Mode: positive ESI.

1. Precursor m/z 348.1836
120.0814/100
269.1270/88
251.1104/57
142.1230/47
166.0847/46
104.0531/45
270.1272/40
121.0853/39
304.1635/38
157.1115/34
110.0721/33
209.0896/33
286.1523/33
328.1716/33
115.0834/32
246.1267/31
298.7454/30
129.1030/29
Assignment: Best ion formula, uncertain: C19H26NO5+. Eluted at 3.3 min.

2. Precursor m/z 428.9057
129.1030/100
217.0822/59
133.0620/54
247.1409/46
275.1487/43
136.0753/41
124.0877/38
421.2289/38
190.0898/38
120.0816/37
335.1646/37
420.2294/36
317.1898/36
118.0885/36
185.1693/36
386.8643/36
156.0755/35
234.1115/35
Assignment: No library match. No formula scored well. Eluted at 3.1 min.

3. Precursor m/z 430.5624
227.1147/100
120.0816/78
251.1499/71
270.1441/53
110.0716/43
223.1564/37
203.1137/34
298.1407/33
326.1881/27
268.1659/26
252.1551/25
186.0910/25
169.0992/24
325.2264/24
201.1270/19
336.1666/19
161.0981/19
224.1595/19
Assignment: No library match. No formula scored well. Eluted at 3.3 min.

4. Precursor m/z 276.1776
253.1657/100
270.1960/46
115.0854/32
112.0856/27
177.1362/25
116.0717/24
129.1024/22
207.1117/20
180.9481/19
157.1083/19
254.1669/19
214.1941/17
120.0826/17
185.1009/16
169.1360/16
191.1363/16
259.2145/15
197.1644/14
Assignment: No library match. No formula scored well. Eluted at 3.0 min.

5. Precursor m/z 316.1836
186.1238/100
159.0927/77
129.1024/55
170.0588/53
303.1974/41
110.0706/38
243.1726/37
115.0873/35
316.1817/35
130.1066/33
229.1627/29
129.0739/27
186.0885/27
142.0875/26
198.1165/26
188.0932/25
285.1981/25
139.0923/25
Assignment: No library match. No formula scored well. Eluted at 3.1 min.

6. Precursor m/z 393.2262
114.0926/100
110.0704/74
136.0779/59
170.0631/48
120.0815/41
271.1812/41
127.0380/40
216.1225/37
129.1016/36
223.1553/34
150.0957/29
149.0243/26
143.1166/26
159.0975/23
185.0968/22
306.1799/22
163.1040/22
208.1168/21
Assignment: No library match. No formula scored well. Eluted at 3.2 min.

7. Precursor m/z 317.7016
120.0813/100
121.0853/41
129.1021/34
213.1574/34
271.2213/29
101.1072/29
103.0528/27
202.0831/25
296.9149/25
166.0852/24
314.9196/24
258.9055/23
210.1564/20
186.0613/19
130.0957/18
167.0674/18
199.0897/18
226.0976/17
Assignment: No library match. No formula scored well. Eluted at 3.3 min.

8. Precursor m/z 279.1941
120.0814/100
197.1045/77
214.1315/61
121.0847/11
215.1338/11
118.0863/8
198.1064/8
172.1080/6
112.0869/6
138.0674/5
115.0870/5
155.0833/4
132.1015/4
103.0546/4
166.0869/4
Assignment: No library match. No formula scored well. Eluted at 3.2 min.

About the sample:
Source: Homo sapiens
MS platform: maXis
Preparation in this study: Mucus samples analysed by UPLC-MS/MS on a maXis QTOF instrument.
Material: sinus mucus
Title: CF sinusitis samples
Repository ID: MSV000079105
